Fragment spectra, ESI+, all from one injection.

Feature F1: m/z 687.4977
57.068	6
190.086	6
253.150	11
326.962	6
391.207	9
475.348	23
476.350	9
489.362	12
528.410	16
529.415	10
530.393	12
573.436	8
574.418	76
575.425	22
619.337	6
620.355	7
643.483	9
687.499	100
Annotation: Ion formula probably C38H72O8P+. Another ion of the same compound would help confirm this. It comes off at 182 s.

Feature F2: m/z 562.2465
75.040	15
81.072	12
85.096	13
141.073	15
160.035	15	C7H7NNaO2+
208.137	14
209.150	12	C11H22NaO2+
251.115	22
262.173	12
285.087	14
319.053	19
328.012	13
386.202	16	C15H32NO10+ loss of C8H9NaO3
434.295	13
475.208	24
475.227	12
547.220	18
562.246	100	precursor
Annotation: Ion formula probably C23H41NNaO13+. Another ion of the same compound would help confirm this. It comes off at 89 s.

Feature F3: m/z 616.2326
95.055	2
112.088	3
131.080	2	C5H11N2O2+
133.083	2
138.060	2
188.102	4	C7H14N3O3+
248.102	2	C12H14N3O3+
288.054	2
293.118	4
344.197	6
376.154	2
429.135	4
447.179	2
480.221	16
481.217	3
482.212	2
600.253	1
616.233	100	precursor
Annotation: Likely formula C27H33N7O10 ([M+H]+, ion C27H34N7O10+). It comes off at 94 s.
Ranked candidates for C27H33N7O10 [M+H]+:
- Heterobactin A, NC(=NCCCC(NC(=O)c1cccc(O)c1O)C(=O)NCC(=O)NC1CCCN(O)C1=O)NC(=O)c1cccc(O)c1O: 46%
- something else: 54%

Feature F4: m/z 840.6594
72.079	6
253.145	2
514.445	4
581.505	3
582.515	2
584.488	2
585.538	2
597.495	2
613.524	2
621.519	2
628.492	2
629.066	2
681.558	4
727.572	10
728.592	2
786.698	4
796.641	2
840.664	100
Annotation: Fragments with one fitting formula: 72.079 C4H10N+. It comes off at 232 s.

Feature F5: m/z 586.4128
57.067	4
71.085	8	C5H11+
85.102	4	C6H13+
89.058	7	C4H9O2+
103.038	6	C4H7O3+
147.058	3
177.112	5	C8H17O4+
219.123	4	C10H19O5+
229.213	5	C14H29O2+
235.130	4	C14H19O3+
273.241	3	C16H33O3+
379.302	3	C20H43O6+
429.226	6
569.381	8
570.393	5
579.902	9
580.391	8
586.419	100	precursor
Annotation: Ion formula C28H60NO11+; adduct and structure open. Class: Carboxylic acids and derivatives. A better scan would help confirm this. It comes off at 140 s.

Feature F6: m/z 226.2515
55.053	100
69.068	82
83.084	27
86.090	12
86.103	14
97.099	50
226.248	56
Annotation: Fragments with one fitting formula: 83.084 C6H11+, 69.068 C5H9+, 55.053 C4H7+. It comes off at 133 s.

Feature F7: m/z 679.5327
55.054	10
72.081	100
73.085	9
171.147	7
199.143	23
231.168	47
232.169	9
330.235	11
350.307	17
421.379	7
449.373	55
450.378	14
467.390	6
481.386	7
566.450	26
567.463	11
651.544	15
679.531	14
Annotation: Fragments with one fitting formula: 72.081 C4H10N+, 55.054 C4H7+. It comes off at 185 s.

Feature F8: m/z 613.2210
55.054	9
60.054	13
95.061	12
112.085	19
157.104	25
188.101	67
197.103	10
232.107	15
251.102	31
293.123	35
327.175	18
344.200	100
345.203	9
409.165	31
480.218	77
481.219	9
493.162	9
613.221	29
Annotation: Fragments with one fitting formula: 95.061 C5H7N2+, 55.054 C4H7+. It comes off at 108 s.

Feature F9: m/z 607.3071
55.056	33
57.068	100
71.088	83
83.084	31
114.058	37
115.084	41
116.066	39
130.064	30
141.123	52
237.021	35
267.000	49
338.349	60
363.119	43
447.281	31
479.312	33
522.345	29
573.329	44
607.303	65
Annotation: Fragments with one fitting formula: 83.084 C6H11+, 57.068 C4H9+. It comes off at 177 s.

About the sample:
Source: Antarctic bacteria
Acquired on: Agilent QTOF
Study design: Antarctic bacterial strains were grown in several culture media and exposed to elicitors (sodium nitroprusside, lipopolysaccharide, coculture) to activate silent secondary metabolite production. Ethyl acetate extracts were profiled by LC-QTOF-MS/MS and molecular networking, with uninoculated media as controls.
Medium: YEME
Treatment: sodium nitroprusside (SNP)
Dataset: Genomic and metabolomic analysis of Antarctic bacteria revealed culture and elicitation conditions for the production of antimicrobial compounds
Keywords: Metabolome, Antarctic, Bacteria
Repository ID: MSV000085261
